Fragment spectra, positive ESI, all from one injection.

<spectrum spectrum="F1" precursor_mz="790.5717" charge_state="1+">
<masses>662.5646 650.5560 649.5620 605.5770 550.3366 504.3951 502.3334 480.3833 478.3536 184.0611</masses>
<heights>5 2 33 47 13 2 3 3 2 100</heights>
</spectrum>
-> Tentative composition C46H81NO7P+. A better scan would help confirm this. It comes off at 19.0 min.

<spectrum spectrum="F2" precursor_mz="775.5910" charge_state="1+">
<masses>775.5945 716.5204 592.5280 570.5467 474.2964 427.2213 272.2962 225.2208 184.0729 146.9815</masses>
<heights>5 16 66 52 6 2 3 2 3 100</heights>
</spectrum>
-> Tentative composition C42H84N2O8P+. A better scan would help confirm this. Estimated probability 0.73. It comes off at 19.3 min.
Assigned peaks: 775.5945 precursor; 716.5204 C39H75NO8P+ (loss of C3H9N); 592.5280 C37H70NO4+; 474.2964 C24H45NO6P+

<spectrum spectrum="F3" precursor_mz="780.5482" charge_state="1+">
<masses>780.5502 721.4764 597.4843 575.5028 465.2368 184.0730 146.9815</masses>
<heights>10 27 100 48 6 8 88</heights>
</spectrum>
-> Likely formula C42H80NO8P ([M+Na]+, ion C42H80NNaO8P+). Estimated probability 0.83. It comes off at 19.2 min.
Assigned peaks: 780.5502 precursor; 721.4764 C39H71NaO8P+ (loss of C3H9N); 575.5028 C37H67O4+; 465.2368 C23H39NaO6P+; 146.9815 C2H5NaO4P+

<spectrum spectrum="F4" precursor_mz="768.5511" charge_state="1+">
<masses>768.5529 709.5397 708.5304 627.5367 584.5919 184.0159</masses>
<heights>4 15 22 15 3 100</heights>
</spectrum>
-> Tentative composition C43H79NO8P+. It comes off at 17.7 min.
Assigned peaks: 768.5529 precursor; 709.5397 C41H76NO6P+•; 708.5304 C41H75NO6P+ (loss of C2H4O2); 184.0159 C7H7NO3P+

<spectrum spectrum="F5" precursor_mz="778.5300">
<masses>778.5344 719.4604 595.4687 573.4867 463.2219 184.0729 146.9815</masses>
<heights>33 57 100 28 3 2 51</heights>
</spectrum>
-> Tentative composition C42H78NNaO8P+. Estimated probability 0.51. It comes off at 17.5 min.
Assigned peaks: 778.5344 precursor; 719.4604 C39H69NaO8P+ (loss of C3H9N); 573.4867 C37H65O4+; 146.9815 C2H5NaO4P+

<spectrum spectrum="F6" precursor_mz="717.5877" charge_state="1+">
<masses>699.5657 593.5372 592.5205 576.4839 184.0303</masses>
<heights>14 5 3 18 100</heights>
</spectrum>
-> Probably SM 35:1;O2, C40H81N2O6P, as [M+H]+. A better scan would help confirm this. Estimated probability 0.76. It comes off at 19.2 min.
Assigned peaks: 593.5372 C33H74N2O4P+

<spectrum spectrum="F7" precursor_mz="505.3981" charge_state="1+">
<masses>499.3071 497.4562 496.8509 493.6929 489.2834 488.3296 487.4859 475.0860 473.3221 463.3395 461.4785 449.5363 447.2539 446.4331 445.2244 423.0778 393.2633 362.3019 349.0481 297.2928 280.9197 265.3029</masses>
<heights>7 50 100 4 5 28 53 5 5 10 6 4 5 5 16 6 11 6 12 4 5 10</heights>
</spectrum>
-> Tentative composition C30H53N2O4+. A better scan would help confirm this. Much of the strong signal is not assigned to this ion. It comes off at 17.6 min.

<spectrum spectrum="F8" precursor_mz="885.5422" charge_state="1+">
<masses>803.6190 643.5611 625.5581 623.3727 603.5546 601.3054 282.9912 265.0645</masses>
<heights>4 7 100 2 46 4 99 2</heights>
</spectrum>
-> Tentative composition C45H83NaO13P+. A better scan would help confirm this. Estimated probability 0.75. It comes off at 17.3 min.
Assigned peaks: 643.5611 C40H76NaO4+; 603.5546 C36H75O6+

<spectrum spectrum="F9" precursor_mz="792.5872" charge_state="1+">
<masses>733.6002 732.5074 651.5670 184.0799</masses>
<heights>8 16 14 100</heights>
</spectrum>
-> Tentative composition C46H83NO7P+. A better scan would help confirm this. It comes off at 19.3 min.

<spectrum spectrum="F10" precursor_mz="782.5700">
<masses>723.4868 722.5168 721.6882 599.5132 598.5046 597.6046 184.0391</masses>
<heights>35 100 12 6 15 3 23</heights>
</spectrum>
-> Tentative composition C44H81NO8P+. A better scan would help confirm this. It comes off at 19.0 min.

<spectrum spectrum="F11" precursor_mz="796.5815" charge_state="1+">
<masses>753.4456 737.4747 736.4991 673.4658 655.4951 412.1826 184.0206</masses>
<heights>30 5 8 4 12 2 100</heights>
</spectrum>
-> Tentative composition C45H83NO8P+. It comes off at 19.7 min.

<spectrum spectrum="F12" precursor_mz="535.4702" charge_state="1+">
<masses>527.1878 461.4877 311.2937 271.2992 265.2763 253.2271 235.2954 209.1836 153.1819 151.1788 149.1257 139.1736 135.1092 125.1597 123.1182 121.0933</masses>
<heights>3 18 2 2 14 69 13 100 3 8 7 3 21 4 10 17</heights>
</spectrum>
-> Ion formula C34H63O4+; adduct and structure open. A better scan would help confirm this. It comes off at 17.9 min.

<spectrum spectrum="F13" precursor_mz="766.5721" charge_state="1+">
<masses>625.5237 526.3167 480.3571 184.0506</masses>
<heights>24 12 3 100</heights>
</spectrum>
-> Tentative composition C44H81NO7P+. A better scan would help confirm this. Estimated probability 0.88. It comes off at 19.5 min.
Assigned peaks: 184.0506 C12H8O2+•

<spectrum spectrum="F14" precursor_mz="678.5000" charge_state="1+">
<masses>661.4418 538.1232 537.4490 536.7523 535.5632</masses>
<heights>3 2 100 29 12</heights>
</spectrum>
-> Likely inorganic or metal-containing ion. A better scan would help confirm this. Estimated probability 0.52. It comes off at 17.9 min.

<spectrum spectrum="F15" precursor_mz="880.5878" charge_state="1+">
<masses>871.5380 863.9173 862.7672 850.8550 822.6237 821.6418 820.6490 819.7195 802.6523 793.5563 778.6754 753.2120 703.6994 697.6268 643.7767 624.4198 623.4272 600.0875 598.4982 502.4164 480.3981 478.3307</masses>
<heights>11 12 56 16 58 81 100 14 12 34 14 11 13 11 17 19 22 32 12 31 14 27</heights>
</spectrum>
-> Tentative composition C45H87NO13P+. A better scan would help confirm this. Much of the strong signal is not assigned to this ion. It comes off at 17.3 min.

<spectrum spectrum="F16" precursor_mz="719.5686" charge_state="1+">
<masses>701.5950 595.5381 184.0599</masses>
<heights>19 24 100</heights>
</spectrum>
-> Tentative composition C39H80N2O7P+. A better scan would help confirm this. Estimated probability 0.75. It comes off at 17.4 min.
Assigned peaks: 595.5381 C36H71N2O4+; 184.0599 C8H10NO4+

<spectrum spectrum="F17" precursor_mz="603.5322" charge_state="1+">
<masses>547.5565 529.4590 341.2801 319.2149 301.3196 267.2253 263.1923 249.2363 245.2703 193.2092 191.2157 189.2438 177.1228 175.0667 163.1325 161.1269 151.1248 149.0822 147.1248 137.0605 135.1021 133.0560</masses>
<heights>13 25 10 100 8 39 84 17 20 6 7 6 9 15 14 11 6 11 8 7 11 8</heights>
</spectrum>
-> Tentative composition C39H71O4+. It comes off at 17.4 min.

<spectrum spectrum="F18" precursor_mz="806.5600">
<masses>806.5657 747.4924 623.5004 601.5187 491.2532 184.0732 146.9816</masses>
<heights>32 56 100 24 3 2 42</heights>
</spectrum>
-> Probably PC 36:3, C44H82NO8P, as [M+Na]+. Estimated probability 0.83. It comes off at 19.4 min.
Assigned peaks: 806.5657 precursor; 747.4924 C41H73NaO8P+ (loss of C3H9N); 601.5187 C39H69O4+; 146.9816 C2H5NaO4P+

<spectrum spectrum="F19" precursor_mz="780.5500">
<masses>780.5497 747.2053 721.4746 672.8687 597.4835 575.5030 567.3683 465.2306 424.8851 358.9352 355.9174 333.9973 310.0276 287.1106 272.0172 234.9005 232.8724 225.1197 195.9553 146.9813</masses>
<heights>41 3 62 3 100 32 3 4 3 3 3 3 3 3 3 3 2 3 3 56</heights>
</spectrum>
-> Likely formula C42H80NO8P ([M+Na]+, ion C42H80NNaO8P+). Likely class: Glycerophospholipids. Estimated probability 0.82. It comes off at 18.8 min.
Assigned peaks: 780.5497 precursor; 721.4746 C39H71NaO8P+ (loss of C3H9N); 575.5030 C37H67O4+; 146.9813 C2H5NaO4P+

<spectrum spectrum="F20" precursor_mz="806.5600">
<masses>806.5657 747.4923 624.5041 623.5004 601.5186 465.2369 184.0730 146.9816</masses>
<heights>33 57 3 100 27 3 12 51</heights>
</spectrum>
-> Tentative composition C44H82NNaO8P+. Estimated probability 0.74. It comes off at 19.0 min.
Assigned peaks: 806.5657 precursor; 747.4923 C41H73NaO8P+ (loss of C3H9N); 601.5186 C39H69O4+; 146.9816 C2H5NaO4P+

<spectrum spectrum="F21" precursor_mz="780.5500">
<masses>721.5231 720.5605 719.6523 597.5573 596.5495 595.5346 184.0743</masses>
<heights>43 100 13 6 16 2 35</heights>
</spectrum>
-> Ion formula C44H79NO8P+; adduct and structure open. It comes off at 17.6 min.

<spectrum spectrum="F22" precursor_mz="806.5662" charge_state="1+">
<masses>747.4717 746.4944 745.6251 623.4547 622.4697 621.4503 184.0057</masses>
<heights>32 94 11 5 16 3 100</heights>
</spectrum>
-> Tentative composition C46H81NO8P+. A better scan would help confirm this. It comes off at 17.7 min.

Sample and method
Source: Homo sapiens
Mass spectrometer: LTQ Velos ETD
Material: blood plasma
Clinical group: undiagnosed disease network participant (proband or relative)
Method: LC-MS/MS lipidomics positive mode
Dataset: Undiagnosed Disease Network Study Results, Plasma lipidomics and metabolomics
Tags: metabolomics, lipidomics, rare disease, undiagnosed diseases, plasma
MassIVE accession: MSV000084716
